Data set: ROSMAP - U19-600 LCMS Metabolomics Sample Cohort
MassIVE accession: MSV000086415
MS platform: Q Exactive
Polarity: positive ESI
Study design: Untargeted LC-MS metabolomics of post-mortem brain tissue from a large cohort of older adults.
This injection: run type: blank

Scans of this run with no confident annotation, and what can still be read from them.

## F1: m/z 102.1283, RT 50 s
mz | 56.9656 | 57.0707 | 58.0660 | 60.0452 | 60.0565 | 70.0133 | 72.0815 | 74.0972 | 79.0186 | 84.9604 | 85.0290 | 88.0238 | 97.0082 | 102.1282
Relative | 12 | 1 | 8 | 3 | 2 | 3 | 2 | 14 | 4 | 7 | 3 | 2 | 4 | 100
[M+H]+ of C6H15N; best candidate, uncertain: Triethylamine, CCN(CC)CC.

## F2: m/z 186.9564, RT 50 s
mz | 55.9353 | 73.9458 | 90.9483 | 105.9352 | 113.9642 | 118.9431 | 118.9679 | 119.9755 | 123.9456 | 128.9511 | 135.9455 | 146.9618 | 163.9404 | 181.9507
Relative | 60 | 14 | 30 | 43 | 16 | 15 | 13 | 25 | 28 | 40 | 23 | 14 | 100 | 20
Likely inorganic or metal-containing ion. Confidence 0.80.

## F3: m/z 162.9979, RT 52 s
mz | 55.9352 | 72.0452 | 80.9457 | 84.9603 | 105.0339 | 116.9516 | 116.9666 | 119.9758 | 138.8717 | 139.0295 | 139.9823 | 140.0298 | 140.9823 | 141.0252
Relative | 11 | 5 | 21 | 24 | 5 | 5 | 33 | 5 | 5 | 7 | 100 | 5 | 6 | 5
Likely inorganic or metal-containing ion. Confidence 0.80.

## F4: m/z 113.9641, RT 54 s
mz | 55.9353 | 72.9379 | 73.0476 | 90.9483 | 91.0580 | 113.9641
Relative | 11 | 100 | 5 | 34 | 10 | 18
Reads as iron adduct ion (FeC2H4NO+). Confidence 0.97.

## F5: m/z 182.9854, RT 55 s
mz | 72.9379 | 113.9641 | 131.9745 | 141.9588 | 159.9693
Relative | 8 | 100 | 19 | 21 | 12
Likely inorganic or metal-containing ion. Confidence 0.80.

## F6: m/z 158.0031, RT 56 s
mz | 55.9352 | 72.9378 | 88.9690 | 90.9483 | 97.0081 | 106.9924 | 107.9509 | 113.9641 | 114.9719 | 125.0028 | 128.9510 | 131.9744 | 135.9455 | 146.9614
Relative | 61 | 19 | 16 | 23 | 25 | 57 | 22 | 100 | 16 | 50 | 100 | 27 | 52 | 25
Likely inorganic or metal-containing ion. Confidence 0.80.

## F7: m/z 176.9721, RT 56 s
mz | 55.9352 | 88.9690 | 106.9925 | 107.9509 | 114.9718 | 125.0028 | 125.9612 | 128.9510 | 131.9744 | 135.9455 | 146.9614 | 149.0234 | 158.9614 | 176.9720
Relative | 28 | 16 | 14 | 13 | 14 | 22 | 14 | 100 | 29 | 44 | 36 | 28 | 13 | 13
Likely inorganic or metal-containing ion. Confidence 0.80.

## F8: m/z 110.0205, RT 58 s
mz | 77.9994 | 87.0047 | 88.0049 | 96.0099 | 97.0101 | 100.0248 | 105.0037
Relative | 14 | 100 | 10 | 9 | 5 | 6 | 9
Reads as magnesium adduct ion (MgC2H4N3O+). A better scan would help confirm this. Confidence 0.89.

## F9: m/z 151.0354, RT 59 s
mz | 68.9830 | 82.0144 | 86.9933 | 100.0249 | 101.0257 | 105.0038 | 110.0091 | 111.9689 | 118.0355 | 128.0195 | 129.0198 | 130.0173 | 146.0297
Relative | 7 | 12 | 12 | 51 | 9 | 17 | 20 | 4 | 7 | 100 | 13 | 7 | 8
Reads as magnesium adduct ion (MgC5H7N2O2+). Confidence 0.79.

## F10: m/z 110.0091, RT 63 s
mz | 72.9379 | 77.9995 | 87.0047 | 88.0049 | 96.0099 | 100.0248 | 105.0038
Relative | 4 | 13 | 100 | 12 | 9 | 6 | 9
Reads as magnesium adduct ion (MgC3H4NO2+). Confidence 0.94.

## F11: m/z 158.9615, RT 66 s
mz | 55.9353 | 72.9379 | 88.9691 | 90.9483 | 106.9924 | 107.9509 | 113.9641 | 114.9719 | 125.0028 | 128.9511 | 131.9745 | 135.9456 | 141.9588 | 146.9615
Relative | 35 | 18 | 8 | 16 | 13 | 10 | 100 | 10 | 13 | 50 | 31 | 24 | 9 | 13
Likely inorganic or metal-containing ion. Confidence 0.80.

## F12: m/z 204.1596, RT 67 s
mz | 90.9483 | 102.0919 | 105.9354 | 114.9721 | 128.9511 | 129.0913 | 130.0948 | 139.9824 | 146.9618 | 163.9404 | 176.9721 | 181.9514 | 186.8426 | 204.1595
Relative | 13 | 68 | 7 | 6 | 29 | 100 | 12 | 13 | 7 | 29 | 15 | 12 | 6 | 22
annotation | - | C5H12NO+ | - | - | - | C7H13O2+ (loss of C3H9NO) | - | - | - | - | - | - | - | C10H22NO3+ precursor
Tentative composition C10H22NO3+. Confidence 0.81.

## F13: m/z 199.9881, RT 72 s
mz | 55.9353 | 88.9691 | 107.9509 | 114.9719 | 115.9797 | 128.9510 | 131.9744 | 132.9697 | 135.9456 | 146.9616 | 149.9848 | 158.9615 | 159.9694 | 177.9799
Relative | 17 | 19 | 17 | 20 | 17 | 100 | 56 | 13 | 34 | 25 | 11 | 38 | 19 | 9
Likely inorganic or metal-containing ion. Confidence 0.80.

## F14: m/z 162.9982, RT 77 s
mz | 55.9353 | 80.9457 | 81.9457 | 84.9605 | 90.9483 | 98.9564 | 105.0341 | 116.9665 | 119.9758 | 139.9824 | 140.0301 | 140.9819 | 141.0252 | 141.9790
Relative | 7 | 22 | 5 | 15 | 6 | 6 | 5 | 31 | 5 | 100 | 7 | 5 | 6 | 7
Likely inorganic or metal-containing ion. Confidence 0.80.

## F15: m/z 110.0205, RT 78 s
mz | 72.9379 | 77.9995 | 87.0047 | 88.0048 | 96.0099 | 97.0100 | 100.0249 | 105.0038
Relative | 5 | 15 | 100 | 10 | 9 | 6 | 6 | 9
Reads as magnesium adduct ion (MgC2H4N3O+). A better scan would help confirm this. Confidence 0.89.
